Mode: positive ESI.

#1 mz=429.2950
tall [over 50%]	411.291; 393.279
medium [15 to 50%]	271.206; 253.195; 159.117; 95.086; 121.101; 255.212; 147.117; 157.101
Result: Small ions: 159.117 C12H15+, 157.101 C12H13+, 147.117 C11H15+, 95.086 C7H11+. No formula scored well. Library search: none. Retention 4.2 min.

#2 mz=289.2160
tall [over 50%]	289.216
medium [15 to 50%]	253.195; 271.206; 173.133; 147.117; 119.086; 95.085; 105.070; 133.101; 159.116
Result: Likely formula C19H28O2 ([M+H]+, ion C19H29O2+). Estimated probability 0.85. Retention 4.2 min.
Chance of each structure for C19H28O2 [M+H]+: Dehydroepiandrosterone, CC12CCC3C(CC=C4CC(O)CCC43C)C1CCC2=O (0.11); CC12CCC3C(CCC4=CCC(O)CC43C)C1CCC2=O (0.07); something else (0.82)
Assigned peaks: 95.085 = C7H11+; 105.070 = C8H9+; 119.086 = C9H11+; 133.101 = C10H13+; 147.117 = C11H15+; 159.116 = C12H15+; 173.133 = C13H17+; 253.195 = C19H25+ (2 H2O lost); 271.206 = C19H27O+ (H2O lost); 289.216 = C19H29O2+ precursor

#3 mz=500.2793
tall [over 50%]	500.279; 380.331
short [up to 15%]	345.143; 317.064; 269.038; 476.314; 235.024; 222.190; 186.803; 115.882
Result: Ion formula probably C27H43NNaO4S+. This ion alone may not settle the call. Retention 4.2 min.

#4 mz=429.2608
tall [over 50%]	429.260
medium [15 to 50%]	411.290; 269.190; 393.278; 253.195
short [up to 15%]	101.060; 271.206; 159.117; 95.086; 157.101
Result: Likely formula C24H38O5 ([M+Na]+, ion C24H38NaO5+). Estimated probability 0.79. Retention 4.3 min.
Chance of each structure for C24H38O5 [M+Na]+: 3-alpha-7-beta-12-keto, CC(CCC(=O)O)C1CCC2C3C(O)CC4CC(O)CCC4(C)C3CC(=O)C12C (0.14); something else (0.86)
Assigned peaks: 95.086 = C7H11+; 101.060 = C5H9O2+; 157.101 = C12H13+; 159.117 = C12H15+; 253.195 = C19H25+; 269.190 = C19H25O+; 271.206 = C19H27O+; 429.260 = C24H38NaO5+ precursor

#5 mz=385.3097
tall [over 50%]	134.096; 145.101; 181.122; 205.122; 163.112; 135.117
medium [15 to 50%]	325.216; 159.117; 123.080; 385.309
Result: Small ions: 163.112 C11H15O+, 159.117 C12H15+, 145.101 C11H13+, 135.117 C10H15+, 134.096 C9H12N+, 123.080 C8H11O+. No formula scored well. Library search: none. Retention 4.3 min.

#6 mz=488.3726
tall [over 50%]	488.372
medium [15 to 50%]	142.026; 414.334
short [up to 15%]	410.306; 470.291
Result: Ion formula probably C30H50NO4+. A better scan would help confirm this. Estimated probability 0.81. Retention 4.4 min.
Assigned peaks: 142.026 = C6H6O4+•; 410.306 = C27H40NO2+ (C3H10O2 lost); 488.372 = C30H50NO4+ precursor

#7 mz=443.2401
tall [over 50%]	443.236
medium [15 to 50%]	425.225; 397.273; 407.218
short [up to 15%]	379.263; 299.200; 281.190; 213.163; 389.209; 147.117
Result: Neutral losses: 2 H2O to 407.218, 3 H2O to 389.209. Small ions: 147.117 C11H15+. No formula scored well. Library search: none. Retention 4.4 min.

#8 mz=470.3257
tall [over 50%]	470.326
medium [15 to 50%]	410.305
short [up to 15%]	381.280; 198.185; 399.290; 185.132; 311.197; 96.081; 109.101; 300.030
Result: Ion formula probably C29H44NO4+. Estimated probability 0.80. Retention 4.5 min.
Assigned peaks: 185.132 = C14H17+; 198.185 = C12H24NO+; 381.280 = C26H37O2+ (C3H7NO2 lost); 399.290 = C26H39O3+ (C3H5NO lost); 410.305 = C27H40NO2+ (C2H4O2 lost); 470.326 = C29H44NO4+ precursor

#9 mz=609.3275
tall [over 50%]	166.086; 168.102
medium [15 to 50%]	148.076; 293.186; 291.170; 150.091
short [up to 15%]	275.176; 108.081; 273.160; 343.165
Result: Likely formula C33H44N4O7 ([M+H]+, ion C33H45N4O7+). Likely class: Tetrapyrroles and derivatives. Estimated probability 0.89. Retention 4.5 min.
Chance of each structure for C33H44N4O7 [M+H]+: CCC1=C(C)C(Cc2[nH]c(Cc3[nH]c(CC4NC(=O)C(C)=C4CCO)c(C)c3CCC(=O)O)c(CCC(=O)O)c2C)NC1=O (0.10); something else (0.90)
Assigned peaks: 108.081 = C7H10N+; 148.076 = C9H10NO+; 150.091 = C9H12NO+; 166.086 = C9H12NO2+; 168.102 = C9H14NO2+; 273.160 = C16H21N2O2+; 291.170 = C16H23N2O3+; 293.186 = C16H25N2O3+; 343.165 = C19H23N2O4+

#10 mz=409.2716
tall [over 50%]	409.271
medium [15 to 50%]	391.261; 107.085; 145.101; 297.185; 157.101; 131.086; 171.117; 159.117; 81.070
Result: Ion formula probably C25H38NaO3+. Estimated probability 0.54. Retention 4.5 min.
Assigned peaks: 81.070 = C6H9+; 107.085 = C8H11+; 131.086 = C10H11+; 145.101 = C11H13+; 157.101 = C12H13+; 159.117 = C12H15+; 171.117 = C13H15+; 297.185 = C20H25O2+; 391.261 = C25H36NaO2+ (H2O lost); 409.271 = C25H38NaO3+ precursor

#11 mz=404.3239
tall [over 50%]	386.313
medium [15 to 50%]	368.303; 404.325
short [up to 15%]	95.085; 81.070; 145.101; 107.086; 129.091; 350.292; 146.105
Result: Ion formula C26H43O3+; adduct and structure open. The selected precursor is its M+1 isotope peak. Retention 4.9 min.

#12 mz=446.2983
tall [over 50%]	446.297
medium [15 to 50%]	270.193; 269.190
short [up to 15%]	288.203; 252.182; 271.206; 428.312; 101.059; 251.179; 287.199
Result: Small ions: 101.059 C5H9O2+. No formula scored well. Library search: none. Retention 4.9 min.

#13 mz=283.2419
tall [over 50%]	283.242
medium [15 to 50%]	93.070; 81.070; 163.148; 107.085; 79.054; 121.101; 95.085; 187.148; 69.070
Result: Ion formula C21H31+; adduct and structure open. A better scan would help confirm this. Estimated probability 0.91. Retention 4.9 min.
Chance of each structure for C21H34O2 [M+H-2H2O]+: C=CC1CCC2C3C(O)CC4CC(O)CCC4(C)C3CCC12C (0.13); C=CC1CCC2C3CCC4CC(O)CCC4(C)C3CC(O)C12C (0.07); something else (0.80)
Assigned peaks: 69.070 = C5H9+; 79.054 = C6H7+; 81.070 = C6H9+; 93.070 = C7H9+; 95.085 = C7H11+; 107.085 = C8H11+; 163.148 = C12H19+; 187.148 = C14H19+ (C7H12 lost); 283.242 = C21H31+ precursor

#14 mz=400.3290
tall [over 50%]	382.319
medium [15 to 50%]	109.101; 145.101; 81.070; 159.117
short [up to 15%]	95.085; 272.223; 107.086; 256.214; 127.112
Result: Ion formula C27H43O2+; adduct and structure open. The selected precursor is its M+1 isotope peak. Retention 5.1 min.

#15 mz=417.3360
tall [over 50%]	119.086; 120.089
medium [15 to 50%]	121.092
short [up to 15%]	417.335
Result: Likely formula C27H44O3 ([M+H]+, ion C27H45O3+). Likely class: Steroids and steroid derivatives. Estimated probability 0.87. Retention 5.6 min.
Chance of each structure for C27H44O3 [M+H]+: Secalciferol, C=C1CCC(O)CC1=CC=C1CCCC2(C)C1CCC2C(C)CCC(O)C(C)(C)O (0.30); 7alpha,26-dihydroxycholest-4-en-3-one, CC(CO)CCCC(C)C1CCC2C3C(O)CC4=CC(=O)CCC4(C)C3CCC12C (0.19); CC(CCCC(C)(O)CO)C1CCC2C3CCC4=CC(=O)CCC4(C)C3CCC12C (0.11); 5alpha,8alpha-epidioxycholest-6-en-3beta-ol, CC(C)CCCC(C)C1CCC2C1(C)CCC1C23C=CC2(CC(O)CCC12C)OO3 (0.08); CC12CCC(=O)C=C1CC(CCCCCCCO)C1C2CCC2(C)C1CCC2(C)O (0.07); something else (0.25)
Assigned peaks: 119.086 = C9H11+; 417.335 = C27H45O3+ precursor

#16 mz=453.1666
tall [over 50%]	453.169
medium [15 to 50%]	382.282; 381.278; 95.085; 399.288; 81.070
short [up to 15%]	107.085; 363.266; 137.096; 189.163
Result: Small ions: 137.096 C9H13O+, 107.085 C8H11+, 95.085 C7H11+, 81.070 C6H9+. No formula scored well. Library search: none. Retention 5.6 min.

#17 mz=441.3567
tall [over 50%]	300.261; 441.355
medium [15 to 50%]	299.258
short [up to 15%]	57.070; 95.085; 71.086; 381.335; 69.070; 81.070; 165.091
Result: Small ions: 95.085 C7H11+, 81.070 C6H9+, 71.086 C5H11+, 69.070 C5H9+, 57.070 C4H9+. No formula scored well. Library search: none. Retention 5.7 min.

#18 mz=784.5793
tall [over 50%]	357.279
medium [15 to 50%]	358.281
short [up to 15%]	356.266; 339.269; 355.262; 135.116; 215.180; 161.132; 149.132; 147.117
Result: Ion formula probably C48H79O8+. The selected precursor is its M+1 isotope peak. Estimated probability 0.70. Retention 5.8 min.

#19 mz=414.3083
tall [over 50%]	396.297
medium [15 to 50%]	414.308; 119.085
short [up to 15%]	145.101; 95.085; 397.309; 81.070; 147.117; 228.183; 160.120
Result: Ion formula C27H41O3+; adduct and structure open. The selected precursor is its M+1 isotope peak. Retention 5.9 min.

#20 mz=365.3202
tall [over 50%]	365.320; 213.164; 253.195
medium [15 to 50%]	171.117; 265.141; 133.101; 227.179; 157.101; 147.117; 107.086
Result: Ion formula probably C27H41+. Estimated probability 0.53. Retention 6.0 min.
Assigned peaks: 107.086 = C8H11+; 133.101 = C10H13+; 147.117 = C11H15+; 157.101 = C12H13+; 171.117 = C13H15+; 213.164 = C16H21+; 227.179 = C17H23+; 253.195 = C19H25+; 365.320 = C27H41+ precursor

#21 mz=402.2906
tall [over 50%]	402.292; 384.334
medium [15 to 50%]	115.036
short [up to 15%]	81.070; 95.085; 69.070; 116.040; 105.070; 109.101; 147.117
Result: Ion formula probably C20H42NaO6+. The selected precursor is its M+1 isotope peak. Retention 6.1 min.

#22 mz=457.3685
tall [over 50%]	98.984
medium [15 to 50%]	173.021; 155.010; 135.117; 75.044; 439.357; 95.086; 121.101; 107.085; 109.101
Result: Ion formula C30H49O3+; adduct and structure open. Estimated probability 1.00. Retention 6.2 min.
Chance of each structure for C30H48O3 [M+H]+: Katonic acid, CC1(C(=O)O)CCC2(C)CCC3(C)C(=CCC4C5(C)CCC(O)C(C)(C)C5CCC43C)C2C1 (0.09); Glycyrrhetol, CC1(CO)CCC2(C)CCC3(C)C(=CC(=O)C4C5(C)CCC(O)C(C)(C)C5CCC43C)C2C1 (0.05); something else (0.86)
Assigned peaks: 75.044 = C3H7O2+; 95.086 = C7H11+; 107.085 = C8H11+; 109.101 = C8H13+; 135.117 = C10H15+; 439.357 = C30H47O2+ (H2O lost)

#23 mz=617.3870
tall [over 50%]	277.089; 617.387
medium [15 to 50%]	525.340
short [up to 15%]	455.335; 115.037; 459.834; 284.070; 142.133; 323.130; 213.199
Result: Ion formula probably C30H58NaO11+. Estimated probability 0.58. Retention 6.3 min.
Assigned peaks: 115.037 = C3H8NaO3+; 277.089 = C9H18NaO8+; 323.130 = C11H24NaO9+; 455.335 = C24H48NaO6+; 525.340 = C27H50NaO8+ (C3H8O3 lost); 617.387 = C30H58NaO11+ precursor

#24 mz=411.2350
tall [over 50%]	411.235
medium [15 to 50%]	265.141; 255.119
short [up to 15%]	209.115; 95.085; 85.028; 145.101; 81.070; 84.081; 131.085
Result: Ion formula probably C20H36NaO7+. Estimated probability 0.81. Retention 6.4 min.
Assigned peaks: 81.070 = C6H9+; 85.028 = C4H5O2+; 95.085 = C7H11+; 131.085 = C10H11+; 145.101 = C11H13+; 209.115 = C10H18NaO3+; 255.119 = C11H20NaO5+; 265.141 = C13H22NaO4+; 411.235 = C20H36NaO7+ precursor

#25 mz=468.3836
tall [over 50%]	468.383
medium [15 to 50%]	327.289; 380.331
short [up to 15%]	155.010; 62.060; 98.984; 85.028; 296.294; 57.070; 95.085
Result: Small ions: 95.085 C7H11+, 85.028 C4H5O2+, 62.060 C2H8NO+, 57.070 C4H9+. No formula scored well. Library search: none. Retention 6.5 min.

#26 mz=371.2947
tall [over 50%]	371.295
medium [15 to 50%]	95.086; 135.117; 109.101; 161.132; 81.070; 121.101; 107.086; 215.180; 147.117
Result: [M+H-2H2O]+ of C25H42O4; probably Methyl Deoxycholate, COC(=O)CCC(C)C1CCC2C3CCC4CC(O)CCC4(C)C3CC(O)C12C or a near isomer. Likely class: Steroids and steroid derivatives. Estimated probability 0.84. Retention 6.7 min.
Chance of each structure: Methyl Deoxycholate, COC(=O)CCC(C)C1CCC2C3CCC4CC(O)CCC4(C)C3CC(O)C12C as [M+H-2H2O]+ (0.48); COC(=O)CCC(C)C1CCC2C3C(O)CC4CC(O)CCC4(C)C3CCC12C as [M+H-2H2O]+ (0.06); COC(=O)CCC(C)C1CCC2C3CCC4C=CCCC4(C)C3CC(O)C12C as [M+H-H2O]+ (0.05); COC(=O)CCC(C)C1CCC2C3CCC4CC(O)CCC4(C)C3C(O)CC12C as [M+H-2H2O]+ (0.05); CC(CCC(=O)O)C1(C)CCC2C3C(O)CC4CC(O)CCC4(C)C3CCC21C as [M+H-2H2O]+ (0.03); something else (0.33)
Assigned peaks: 81.070 = C6H9+; 95.086 = C7H11+; 107.086 = C8H11+; 109.101 = C8H13+; 135.117 = C10H15+; 147.117 = C11H15+; 161.132 = C12H17+; 215.180 = C16H23+; 371.295 = C25H39O2+ precursor

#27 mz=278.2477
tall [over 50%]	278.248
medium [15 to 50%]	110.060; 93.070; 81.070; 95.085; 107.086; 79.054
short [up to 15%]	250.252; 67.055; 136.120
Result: Ion formula probably C18H32NO+. Estimated probability 0.82. Retention 6.8 min.
Assigned peaks: 67.055 = C5H7+; 79.054 = C6H7+; 81.070 = C6H9+; 93.070 = C7H9+; 95.085 = C7H11+; 107.086 = C8H11+; 110.060 = C6H8NO+; 250.252 = C17H32N+ (CO lost); 278.248 = C18H32NO+ precursor

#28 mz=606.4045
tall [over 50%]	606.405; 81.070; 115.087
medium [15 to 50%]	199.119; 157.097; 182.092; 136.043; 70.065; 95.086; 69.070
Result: Likely formula C32H55N5O4S ([M+H]+, ion C32H56N5O4S+). Likely class: Polypeptides. Estimated probability 0.87. Retention 6.8 min.
Chance of each structure for C32H55N5O4S [M+H]+: COC(=O)C(CSCC=C(C)CCC=C(C)CCC=C(C)CCC=C(C)C)NC(=O)C(CCCN=C(N)N)NC(C)=O (in silico) (0.16); something else (0.84)
Assigned peaks: 69.070 = C5H9+; 70.065 = C4H8N+; 81.070 = C6H9+; 95.086 = C7H11+; 115.087 = C5H11N2O+; 136.043 = C4H10NO2S+; 157.097 = C7H13N2O2+; 182.092 = C8H12N3O2+; 199.119 = C8H15N4O2+; 606.405 = C32H56N5O4S+ precursor

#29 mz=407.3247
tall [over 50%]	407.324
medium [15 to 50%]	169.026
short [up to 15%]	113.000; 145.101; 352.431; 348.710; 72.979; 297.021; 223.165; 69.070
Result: Ion formula C22H44N2NaO3+; adduct and structure open. This ion alone may not settle the call. Retention 7.0 min.

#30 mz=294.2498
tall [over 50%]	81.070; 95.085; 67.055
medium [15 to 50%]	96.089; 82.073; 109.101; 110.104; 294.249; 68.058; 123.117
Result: A weak lead: FA 18:3 methyl ester, C19H32O2, [M+H]+. The selected precursor is its M+1 isotope peak. Estimated probability 0.59. Retention 7.0 min.

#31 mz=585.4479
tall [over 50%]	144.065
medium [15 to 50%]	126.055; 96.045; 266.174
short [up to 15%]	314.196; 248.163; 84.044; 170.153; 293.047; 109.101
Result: Small ions: 144.065 C6H10NO3+, 126.055 C6H8NO2+, 109.101 C8H13+, 96.045 C5H6NO+, 84.044 C4H6NO+. No formula scored well. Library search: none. Retention 7.1 min.

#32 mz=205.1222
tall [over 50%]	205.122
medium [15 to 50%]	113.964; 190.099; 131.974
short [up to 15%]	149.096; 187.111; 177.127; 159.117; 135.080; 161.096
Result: Likely formula C13H16O2 ([M+H]+, ion C13H17O2+). A better scan would help confirm this. Estimated probability 0.90. Retention 7.1 min.
Chance of each structure for C13H16O2 [M+H]+: 2,5,7,8-tetramethyl-2H-chromen-6-ol, Cc1c(C)c2c(c(C)c1O)C=CC(C)O2 (0.39); 2,2,3,5,6-pentamethyl-1-benzofuran-4-one, CC1=C(C)C(=O)C2=C(C)C(C)(C)OC2=C1 (0.03); something else (0.58)
Assigned peaks: 135.080 = C9H11O+ (C4H6O lost); 149.096 = C10H13O+ (C3H4O lost); 159.117 = C12H15+ (CH2O2 lost); 161.096 = C11H13O+ (C2H4O lost); 177.127 = C12H17O+ (CO lost); 187.111 = C13H15O+ (H2O lost); 190.099 = C12H14O2+•; 205.122 = C13H17O2+ precursor

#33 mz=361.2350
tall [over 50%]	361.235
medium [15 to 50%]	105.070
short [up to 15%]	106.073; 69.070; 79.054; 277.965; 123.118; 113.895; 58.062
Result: Ion formula probably C20H34NaO4+. A better scan would help confirm this. Estimated probability 0.84. Retention 7.2 min.
Assigned peaks: 69.070 = C5H9+; 79.054 = C6H7+; 105.070 = C8H9+; 123.118 = C9H15+; 361.235 = C20H34NaO4+ precursor

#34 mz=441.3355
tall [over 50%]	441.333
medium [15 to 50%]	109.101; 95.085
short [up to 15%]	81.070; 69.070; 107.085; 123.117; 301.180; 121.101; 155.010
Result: Candidate ion formulas, none certain: C29H45O3+, score 0.53. If C29H45O3+: fragment formulas: 301.180 C19H25O3+, 123.117 C9H15+, 109.101 C8H13+, 107.085 C8H11+, 95.085 C7H11+, 81.070 C6H9+, 69.070 C5H9+. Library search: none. Retention 7.4 min.

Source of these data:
Source given for the study: environmental samples
Instrument: Q Exactive
Method: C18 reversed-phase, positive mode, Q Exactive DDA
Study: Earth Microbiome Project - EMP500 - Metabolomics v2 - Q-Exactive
